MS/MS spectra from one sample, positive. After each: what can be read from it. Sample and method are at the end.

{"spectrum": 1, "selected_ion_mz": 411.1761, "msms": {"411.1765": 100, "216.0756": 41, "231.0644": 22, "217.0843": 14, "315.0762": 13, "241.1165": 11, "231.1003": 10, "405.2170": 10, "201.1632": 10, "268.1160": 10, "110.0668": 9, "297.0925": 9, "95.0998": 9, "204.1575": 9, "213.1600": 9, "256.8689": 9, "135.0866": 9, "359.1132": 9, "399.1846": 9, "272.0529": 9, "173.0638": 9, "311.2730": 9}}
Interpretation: Tentative composition C22H28NaO6+. A better scan would help confirm this. Retention time: 345 s.

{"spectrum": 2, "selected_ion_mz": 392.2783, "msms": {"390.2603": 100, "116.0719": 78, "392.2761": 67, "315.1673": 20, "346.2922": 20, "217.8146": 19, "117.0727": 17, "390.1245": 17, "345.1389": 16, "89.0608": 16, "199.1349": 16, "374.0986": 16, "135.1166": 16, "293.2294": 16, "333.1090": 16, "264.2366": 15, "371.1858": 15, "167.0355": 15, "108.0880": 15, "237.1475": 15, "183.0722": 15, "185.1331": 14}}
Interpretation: Fragments with one fitting formula: 135.1166 C10H15+, 89.0608 C4H9O2+. Commonly read as 89.0608 (polyethylene glycol unit), though other structures fit. Formula: undetermined. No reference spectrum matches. Retention time: 351 s.

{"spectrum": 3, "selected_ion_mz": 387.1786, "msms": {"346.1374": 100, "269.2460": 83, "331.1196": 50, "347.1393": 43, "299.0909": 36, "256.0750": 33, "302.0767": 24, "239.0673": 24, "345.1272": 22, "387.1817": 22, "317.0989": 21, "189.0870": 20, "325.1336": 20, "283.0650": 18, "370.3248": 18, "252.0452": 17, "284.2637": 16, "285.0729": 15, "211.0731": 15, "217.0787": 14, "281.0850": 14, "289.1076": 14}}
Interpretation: Tentative composition C20H28NaO6+. Some main peaks are unassigned, so the spectrum may be mixed. Retention time: 352 s.

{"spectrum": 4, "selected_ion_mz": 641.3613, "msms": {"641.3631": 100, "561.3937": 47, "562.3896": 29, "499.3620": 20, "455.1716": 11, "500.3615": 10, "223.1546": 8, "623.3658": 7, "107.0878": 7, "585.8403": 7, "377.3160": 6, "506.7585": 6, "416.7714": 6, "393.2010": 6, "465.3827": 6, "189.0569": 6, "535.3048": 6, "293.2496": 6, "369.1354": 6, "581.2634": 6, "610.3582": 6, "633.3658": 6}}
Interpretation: Precursor loses HPO3 to 561.3937. Formula: undetermined. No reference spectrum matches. Retention time: 358 s.

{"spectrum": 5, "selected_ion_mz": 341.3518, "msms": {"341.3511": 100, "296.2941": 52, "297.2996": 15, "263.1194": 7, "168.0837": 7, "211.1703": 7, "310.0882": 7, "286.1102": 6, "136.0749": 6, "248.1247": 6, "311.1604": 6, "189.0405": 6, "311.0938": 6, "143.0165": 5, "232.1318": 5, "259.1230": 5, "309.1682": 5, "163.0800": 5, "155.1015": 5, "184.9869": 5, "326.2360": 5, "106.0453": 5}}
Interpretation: Tentative composition C21H45N2O+. The call may need more than this one scan. Retention time: 360 s.

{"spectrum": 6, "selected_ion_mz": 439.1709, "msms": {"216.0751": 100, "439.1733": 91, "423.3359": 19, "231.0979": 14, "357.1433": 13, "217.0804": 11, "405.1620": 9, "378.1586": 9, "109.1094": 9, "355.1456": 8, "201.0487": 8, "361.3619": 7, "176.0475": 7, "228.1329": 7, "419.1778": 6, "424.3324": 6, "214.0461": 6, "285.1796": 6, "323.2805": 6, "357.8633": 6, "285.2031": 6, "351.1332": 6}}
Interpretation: Tentative composition C23H28NaO7+. A better scan would help confirm this. Estimated probability 0.78. Retention time: 361 s.
Structure candidates for C23H28O7 [M+Na]+, most likely first: C=CCc1cc(OC)c(OC(C)C(=O)c2cc(OC)c(OC)c(OC)c2)c(OC)c1, p=0.09 | C=CCc1cc(OC)c(OC(C)C(O)c2ccc(OC(C)=O)c(OC)c2)c(OC)c1 (in silico), p=0.08 | CC=Cc1cc(OC)c(OC(C)C(=O)c2cc(OC)c(OC)c(OC)c2)c(OC)c1, p=0.04 | C=CCc1cc(OC)c(OC(C)C(=O)c2ccc(OCOC)c(OC)c2)c(OC)c1, p=0.04 | something else, p=0.75
Peak formulas, by exact mass: m/z 439.1733 C23H28NaO7+ precursor | m/z 231.0979 C12H16NaO3+ | m/z 216.0751 C11H13NaO3+•

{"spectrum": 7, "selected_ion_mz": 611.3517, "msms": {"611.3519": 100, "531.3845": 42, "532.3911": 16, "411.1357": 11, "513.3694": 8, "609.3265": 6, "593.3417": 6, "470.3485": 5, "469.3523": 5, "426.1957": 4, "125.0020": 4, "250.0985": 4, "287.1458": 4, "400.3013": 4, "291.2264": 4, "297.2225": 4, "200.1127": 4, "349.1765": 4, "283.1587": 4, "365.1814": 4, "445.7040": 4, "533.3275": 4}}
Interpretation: Precursor loses H2O to 593.3417, HPO3 to 531.3845. Formula: undetermined. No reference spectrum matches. Retention time: 366 s.

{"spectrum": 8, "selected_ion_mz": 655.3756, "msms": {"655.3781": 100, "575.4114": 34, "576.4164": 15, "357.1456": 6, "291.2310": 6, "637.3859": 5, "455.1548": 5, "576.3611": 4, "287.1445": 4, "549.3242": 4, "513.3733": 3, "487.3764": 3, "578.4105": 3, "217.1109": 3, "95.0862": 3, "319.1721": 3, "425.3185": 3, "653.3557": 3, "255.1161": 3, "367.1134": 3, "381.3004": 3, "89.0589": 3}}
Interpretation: Precursor loses HPO3 to 575.4114. Fragments with one fitting formula: 95.0862 C7H11+, 89.0589 C4H9O2+. Formula: undetermined. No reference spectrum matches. Retention time: 369 s.

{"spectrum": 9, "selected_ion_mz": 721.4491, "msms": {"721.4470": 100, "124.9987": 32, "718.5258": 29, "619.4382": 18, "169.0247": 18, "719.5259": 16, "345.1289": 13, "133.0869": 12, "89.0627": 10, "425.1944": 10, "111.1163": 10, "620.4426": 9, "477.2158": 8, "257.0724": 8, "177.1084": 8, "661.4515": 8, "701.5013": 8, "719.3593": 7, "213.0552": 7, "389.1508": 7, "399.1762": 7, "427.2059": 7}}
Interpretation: Fragments with one fitting formula: 133.0869 C6H13O3+, 111.1163 C8H15+. Commonly read as 133.0869 (polyethylene glycol unit), though other structures fit. Formula: undetermined. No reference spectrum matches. Retention time: 376 s.

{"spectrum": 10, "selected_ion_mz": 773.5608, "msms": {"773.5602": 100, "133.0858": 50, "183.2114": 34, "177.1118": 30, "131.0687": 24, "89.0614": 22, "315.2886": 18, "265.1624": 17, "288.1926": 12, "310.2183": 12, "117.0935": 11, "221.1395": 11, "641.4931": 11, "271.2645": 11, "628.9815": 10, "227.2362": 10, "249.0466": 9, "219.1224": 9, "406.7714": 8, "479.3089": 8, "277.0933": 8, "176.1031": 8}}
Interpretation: Formula: undetermined. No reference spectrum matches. Retention time: 418 s.

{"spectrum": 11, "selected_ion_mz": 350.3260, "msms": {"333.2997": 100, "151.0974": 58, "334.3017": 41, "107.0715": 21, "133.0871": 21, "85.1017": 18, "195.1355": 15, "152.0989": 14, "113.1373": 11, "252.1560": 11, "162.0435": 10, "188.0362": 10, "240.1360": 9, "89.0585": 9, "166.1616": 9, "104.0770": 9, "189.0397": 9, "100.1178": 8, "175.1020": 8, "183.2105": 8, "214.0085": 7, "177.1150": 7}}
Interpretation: [M+NH4]+ of C19H40O4; a weak lead is 2-[2-(2-tridecoxyethoxy)ethoxy]ethanol, CCCCCCCCCCCCCOCCOCCOCCO or something close to it. Estimated probability 0.62. Retention time: 418 s.
Structure candidates for C19H40O4 [M+NH4]+, most likely first: 2-[2-(2-tridecoxyethoxy)ethoxy]ethanol, CCCCCCCCCCCCCOCCOCCOCCO, p=0.62 | something else, p=0.38
Peak formulas, by exact mass: m/z 333.2997 C19H41O4+ (NH3 lost) | m/z 183.2105 C13H27+ | m/z 151.0974 C6H15O4+ | m/z 85.1017 C6H13+

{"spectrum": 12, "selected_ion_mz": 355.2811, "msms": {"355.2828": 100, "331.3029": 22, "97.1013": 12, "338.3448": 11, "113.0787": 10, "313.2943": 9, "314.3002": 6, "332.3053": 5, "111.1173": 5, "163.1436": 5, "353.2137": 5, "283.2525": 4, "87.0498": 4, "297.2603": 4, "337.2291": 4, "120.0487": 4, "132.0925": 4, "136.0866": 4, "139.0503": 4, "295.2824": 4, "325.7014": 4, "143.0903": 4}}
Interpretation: Fragments with one fitting formula: 163.1436 C7H19N2O2+, 136.0866 C7H10N3+, 111.1173 C8H15+, 97.1013 C7H13+. Formula: undetermined. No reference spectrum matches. Retention time: 453 s.

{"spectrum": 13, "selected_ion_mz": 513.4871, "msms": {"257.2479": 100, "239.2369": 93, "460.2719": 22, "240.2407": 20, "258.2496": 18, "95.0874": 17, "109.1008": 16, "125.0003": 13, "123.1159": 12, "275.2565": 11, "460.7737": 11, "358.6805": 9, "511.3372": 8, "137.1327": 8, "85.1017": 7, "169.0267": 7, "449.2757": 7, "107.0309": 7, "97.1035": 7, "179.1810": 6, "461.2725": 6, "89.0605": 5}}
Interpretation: The ion is C32H65O4+. A better scan would help confirm this. Estimated probability 0.97. Retention time: 474 s.
Peak formulas, by exact mass: m/z 275.2565 C16H35O3+ | m/z 257.2479 C16H33O2+ | m/z 239.2369 C16H31O+ | m/z 137.1327 C10H17+ | m/z 123.1159 C9H15+ | m/z 109.1008 C8H13+ | m/z 85.1017 C6H13+

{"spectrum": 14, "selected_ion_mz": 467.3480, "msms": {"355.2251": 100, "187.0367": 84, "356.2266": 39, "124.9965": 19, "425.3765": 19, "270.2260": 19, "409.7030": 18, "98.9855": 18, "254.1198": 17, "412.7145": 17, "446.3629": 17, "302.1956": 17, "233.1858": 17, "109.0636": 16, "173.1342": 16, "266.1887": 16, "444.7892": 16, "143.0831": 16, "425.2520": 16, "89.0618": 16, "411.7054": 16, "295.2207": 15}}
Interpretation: Tentative composition C29H48NaO3+. This ion alone may not settle the call. Some main peaks are unassigned, so the spectrum may be mixed. Retention time: 492 s.

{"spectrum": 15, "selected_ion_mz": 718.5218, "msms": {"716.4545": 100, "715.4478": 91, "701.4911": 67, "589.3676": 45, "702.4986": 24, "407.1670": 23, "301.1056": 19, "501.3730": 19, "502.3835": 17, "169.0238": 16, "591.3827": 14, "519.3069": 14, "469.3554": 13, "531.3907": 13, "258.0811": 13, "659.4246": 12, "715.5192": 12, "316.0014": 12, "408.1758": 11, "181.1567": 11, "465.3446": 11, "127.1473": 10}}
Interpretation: Precursor loses NH3 to 701.4911. Fragments with one fitting formula: 169.0238 C6H5N2O4+, 127.1473 C9H19+. Formula: undetermined. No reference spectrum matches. Retention time: 512 s.

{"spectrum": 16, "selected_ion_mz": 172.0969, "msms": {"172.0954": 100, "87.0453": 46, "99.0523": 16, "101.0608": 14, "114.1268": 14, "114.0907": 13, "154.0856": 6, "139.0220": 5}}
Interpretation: Tentative composition C8H14NO3+. A better scan would help confirm this. Retention time: 534 s.

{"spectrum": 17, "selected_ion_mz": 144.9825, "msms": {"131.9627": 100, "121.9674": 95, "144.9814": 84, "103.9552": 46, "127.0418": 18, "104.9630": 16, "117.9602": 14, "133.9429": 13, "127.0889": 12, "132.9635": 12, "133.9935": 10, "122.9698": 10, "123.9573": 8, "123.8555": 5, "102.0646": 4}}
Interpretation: Probably not a sample metabolite as such: iron adduct ion, FeC3H7NO2+. A better scan would help confirm this. Estimated probability 0.93. Retention time: 536 s.

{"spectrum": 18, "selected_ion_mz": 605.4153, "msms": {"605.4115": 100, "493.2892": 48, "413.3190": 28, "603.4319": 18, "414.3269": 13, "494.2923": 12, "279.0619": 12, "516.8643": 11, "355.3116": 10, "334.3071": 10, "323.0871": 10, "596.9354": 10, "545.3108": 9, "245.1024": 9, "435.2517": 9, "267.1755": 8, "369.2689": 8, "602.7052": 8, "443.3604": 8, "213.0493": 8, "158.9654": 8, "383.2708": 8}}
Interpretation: Precursor loses C6H10O5 to 443.3604. Formula: undetermined. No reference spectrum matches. Retention time: 539 s.

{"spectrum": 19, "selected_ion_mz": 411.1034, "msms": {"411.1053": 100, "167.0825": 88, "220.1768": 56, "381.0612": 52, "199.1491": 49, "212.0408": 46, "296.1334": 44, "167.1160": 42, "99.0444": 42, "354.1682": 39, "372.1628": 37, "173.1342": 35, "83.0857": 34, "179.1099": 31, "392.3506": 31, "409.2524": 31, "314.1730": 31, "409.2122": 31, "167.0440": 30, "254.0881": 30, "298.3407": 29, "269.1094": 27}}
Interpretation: Fragments with one fitting formula: 99.0444 C5H7O2+, 83.0857 C6H11+. Formula: undetermined. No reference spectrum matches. Retention time: 542 s.

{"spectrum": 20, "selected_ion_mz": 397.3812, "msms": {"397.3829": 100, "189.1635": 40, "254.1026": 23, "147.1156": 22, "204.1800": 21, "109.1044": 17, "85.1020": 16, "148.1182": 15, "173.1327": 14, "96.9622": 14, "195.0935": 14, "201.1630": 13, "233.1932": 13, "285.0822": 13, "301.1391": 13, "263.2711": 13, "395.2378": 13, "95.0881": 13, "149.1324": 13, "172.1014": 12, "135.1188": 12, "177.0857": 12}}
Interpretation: Fragments with one fitting formula: 173.1327 C13H17+, 149.1324 C11H17+, 85.1020 C6H13+. Formula: undetermined. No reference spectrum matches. Retention time: 543 s.

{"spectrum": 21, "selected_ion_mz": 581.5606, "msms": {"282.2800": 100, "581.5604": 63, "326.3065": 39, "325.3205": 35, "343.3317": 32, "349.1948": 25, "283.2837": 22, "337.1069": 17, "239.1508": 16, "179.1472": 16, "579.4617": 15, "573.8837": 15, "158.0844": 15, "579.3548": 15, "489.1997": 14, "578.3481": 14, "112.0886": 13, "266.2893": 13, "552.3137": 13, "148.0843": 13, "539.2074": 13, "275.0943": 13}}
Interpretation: Ranked ion formulas (unconfirmed): C36H73N2O3+ (47% of fragment height). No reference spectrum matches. Retention time: 554 s.

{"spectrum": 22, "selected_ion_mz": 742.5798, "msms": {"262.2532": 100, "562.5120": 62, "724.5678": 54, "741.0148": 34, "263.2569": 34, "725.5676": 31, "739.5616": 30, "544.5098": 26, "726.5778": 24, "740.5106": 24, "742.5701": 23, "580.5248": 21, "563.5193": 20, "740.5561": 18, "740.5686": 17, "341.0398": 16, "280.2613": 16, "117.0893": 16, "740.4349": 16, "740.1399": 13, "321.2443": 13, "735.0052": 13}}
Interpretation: Tentatively the lipid HexCer 36:2;O3 (C42H79NO9, [M+H]+). Retention time: 561 s.

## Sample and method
Organism: Homo sapiens
Acquired on: maXis
Study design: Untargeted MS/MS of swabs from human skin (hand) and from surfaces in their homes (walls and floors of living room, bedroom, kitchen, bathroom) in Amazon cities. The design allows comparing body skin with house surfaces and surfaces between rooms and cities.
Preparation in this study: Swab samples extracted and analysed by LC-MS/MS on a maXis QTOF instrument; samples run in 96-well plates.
Material: skin of right hand
Project: Amazon skin and environmental samples
